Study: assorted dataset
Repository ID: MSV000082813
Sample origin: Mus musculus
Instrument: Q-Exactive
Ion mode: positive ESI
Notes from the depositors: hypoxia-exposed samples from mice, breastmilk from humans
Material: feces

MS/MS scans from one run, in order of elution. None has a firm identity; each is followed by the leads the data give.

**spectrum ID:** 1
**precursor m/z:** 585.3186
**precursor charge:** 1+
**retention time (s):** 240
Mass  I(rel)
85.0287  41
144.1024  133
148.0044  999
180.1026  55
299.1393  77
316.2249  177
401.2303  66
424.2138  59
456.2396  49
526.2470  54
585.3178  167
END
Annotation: Tentative composition C27H50N2NaO8S+.
Ranked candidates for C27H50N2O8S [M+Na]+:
  C[N+](C)(C)CC(CC(=O)[O-])OC(=O)CCCCCCCC=CCCCCCCCC(=O)NCCS(=O)(=O)O (in silico) 0.15
  not listed 0.85

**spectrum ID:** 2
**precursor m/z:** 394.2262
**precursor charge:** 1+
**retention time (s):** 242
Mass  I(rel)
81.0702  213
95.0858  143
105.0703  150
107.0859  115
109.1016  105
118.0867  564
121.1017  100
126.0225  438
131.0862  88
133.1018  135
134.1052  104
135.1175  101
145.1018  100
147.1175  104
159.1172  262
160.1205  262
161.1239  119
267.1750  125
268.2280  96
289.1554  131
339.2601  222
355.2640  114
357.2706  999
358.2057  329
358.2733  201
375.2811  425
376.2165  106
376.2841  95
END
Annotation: The ion is C18H36NO6S+. A better scan would help confirm this.

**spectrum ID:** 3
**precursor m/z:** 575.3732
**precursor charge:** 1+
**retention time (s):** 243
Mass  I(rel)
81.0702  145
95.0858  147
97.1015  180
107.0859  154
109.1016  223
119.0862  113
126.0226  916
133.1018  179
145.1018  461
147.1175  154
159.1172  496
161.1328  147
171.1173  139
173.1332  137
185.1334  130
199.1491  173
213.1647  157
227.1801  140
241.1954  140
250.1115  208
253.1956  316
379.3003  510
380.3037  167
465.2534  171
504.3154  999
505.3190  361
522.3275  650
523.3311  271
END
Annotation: [M+NH4]+ of C29H51NO7S; a weak lead is CC(CCCC(C)C1CCC2C3C(O)CC4CC(O)CCC4(C)C3CC(O)C12C)C(=O)NCCS(=O)(=O)O or something close to it. Class: Steroids and steroid derivatives.
Ranked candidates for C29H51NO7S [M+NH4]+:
  CC(CCCC(C)C1CCC2C3C(O)CC4CC(O)CCC4(C)C3CC(O)C12C)C(=O)NCCS(=O)(=O)O 0.27
  CC(CCCC(C)C1CCC2C3C(O)CC4CC(O)CC(O)C4(C)C3CCC12C)C(=O)NCCS(=O)(=O)O 0.03
  not listed 0.70
